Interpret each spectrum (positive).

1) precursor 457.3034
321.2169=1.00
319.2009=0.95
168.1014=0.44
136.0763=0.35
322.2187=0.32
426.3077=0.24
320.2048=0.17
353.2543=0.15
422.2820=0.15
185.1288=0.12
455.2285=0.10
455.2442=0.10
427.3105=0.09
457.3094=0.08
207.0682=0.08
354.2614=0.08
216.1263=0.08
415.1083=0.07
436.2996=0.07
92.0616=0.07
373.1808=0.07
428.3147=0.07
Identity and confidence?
[M+H]+ of C27H40N2O4; best candidate, uncertain: Doscadenamide A, C#CCCCCC(C)C(=O)NCCCCC1C(OC)=CC(=O)N1C(=O)C(C)CCCCC#C. (p = 0.68). tR 264 s.
Candidates for C27H40N2O4 [M+H]+, with the chance of each: Doscadenamide A, C#CCCCCC(C)C(=O)NCCCCC1C(OC)=CC(=O)N1C(=O)C(C)CCCCC#C, p=68% | not listed, p=32%
Assigned peaks: m/z 136.0763 C8H10NO+ | m/z 168.1014 C9H14NO2+ | m/z 185.1288 C9H17N2O2+ | m/z 319.2009 C18H27N2O3+ | m/z 321.2169 C18H29N2O3+ | m/z 354.2614 C20H36NO4+ | m/z 457.3094 precursor

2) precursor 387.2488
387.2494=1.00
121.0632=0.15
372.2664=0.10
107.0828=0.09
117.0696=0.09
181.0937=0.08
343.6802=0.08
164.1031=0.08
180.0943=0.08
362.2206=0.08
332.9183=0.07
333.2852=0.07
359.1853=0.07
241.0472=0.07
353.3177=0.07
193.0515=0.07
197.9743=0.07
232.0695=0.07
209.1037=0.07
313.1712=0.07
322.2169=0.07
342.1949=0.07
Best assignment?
Best ion formula, uncertain: C22H36NaO4+. This scan alone may not settle the call. tR 334 s.

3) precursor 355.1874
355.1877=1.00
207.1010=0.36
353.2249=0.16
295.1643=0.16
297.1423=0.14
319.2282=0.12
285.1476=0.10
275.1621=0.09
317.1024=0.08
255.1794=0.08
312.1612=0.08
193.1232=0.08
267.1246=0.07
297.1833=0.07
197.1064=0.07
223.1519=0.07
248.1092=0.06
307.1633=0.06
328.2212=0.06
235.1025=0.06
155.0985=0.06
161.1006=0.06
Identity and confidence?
Best ion formula, uncertain: C20H28NaO4+. tR 229 s.

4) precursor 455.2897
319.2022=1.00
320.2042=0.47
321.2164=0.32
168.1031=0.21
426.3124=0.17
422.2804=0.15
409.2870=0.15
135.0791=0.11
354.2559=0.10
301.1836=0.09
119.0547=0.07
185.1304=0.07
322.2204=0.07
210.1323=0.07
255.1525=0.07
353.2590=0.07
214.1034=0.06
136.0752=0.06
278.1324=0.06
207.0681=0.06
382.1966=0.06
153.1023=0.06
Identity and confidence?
Best ion formula, uncertain: C27H39N2O4+. (p = 0.84). tR 266 s.
Assigned peaks: m/z 135.0791 C9H11O+ | m/z 136.0752 C8H10NO+ | m/z 153.1023 C8H13N2O+ | m/z 168.1031 C9H14NO2+ | m/z 321.2164 C18H29N2O3+ | m/z 353.2590 C23H33N2O+ | m/z 382.1966 C23H28NO4+ (C4H11N lost) | m/z 409.2870 C26H37N2O2+ (CH2O2 lost)

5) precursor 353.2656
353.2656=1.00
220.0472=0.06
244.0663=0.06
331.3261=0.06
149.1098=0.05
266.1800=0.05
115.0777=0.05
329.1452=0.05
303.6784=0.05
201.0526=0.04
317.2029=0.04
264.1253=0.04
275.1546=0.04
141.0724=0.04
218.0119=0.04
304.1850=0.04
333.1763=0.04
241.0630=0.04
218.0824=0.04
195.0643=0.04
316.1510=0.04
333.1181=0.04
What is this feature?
Best ion formula, uncertain: C21H37O4+. This scan alone may not settle the call. tR 372 s.

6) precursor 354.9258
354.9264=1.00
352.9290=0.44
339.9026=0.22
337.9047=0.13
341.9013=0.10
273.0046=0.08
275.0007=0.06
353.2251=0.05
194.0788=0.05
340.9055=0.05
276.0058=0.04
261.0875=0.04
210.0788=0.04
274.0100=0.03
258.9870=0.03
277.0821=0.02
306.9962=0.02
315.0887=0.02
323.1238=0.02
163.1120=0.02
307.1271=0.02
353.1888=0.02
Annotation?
Likely inorganic or metal-containing ion. (p = 0.80). tR 175 s.

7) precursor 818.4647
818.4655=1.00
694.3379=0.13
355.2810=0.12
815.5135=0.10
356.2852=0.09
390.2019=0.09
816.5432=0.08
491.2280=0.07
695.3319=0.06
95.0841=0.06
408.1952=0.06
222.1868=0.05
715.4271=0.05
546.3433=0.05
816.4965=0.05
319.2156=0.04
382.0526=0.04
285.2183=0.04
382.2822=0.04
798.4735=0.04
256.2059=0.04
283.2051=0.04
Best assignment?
Best ion formula, uncertain: C43H65N5NaO9+. This ion alone may not settle the call. (p = 0.60). tR 417 s.
Assigned peaks: m/z 222.1868 C14H24NO+ | m/z 356.2852 C17H39N3NaO3+ | m/z 818.4655 precursor

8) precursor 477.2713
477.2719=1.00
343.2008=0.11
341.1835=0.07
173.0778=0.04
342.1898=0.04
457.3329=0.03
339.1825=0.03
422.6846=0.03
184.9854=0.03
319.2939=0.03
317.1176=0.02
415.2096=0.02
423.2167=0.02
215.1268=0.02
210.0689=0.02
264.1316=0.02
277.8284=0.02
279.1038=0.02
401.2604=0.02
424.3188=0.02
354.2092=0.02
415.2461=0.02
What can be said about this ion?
Best ion formula, uncertain: C27H38N2NaO4+. This ion alone may not settle the call. (p = 0.70). tR 262 s.
Assigned peaks: m/z 173.0778 C6H14NaO4+ | m/z 279.1038 C18H15O3+ | m/z 317.1176 C19H18NaO3+ | m/z 477.2719 precursor

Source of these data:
Organism: Cyanobacteria
Acquired on: maXis
Preparation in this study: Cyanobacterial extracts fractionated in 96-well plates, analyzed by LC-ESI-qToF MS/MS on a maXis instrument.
Sample: method: LC-ESI-qToF MS/MS, maXis
Project: Cyanobacteria
MassIVE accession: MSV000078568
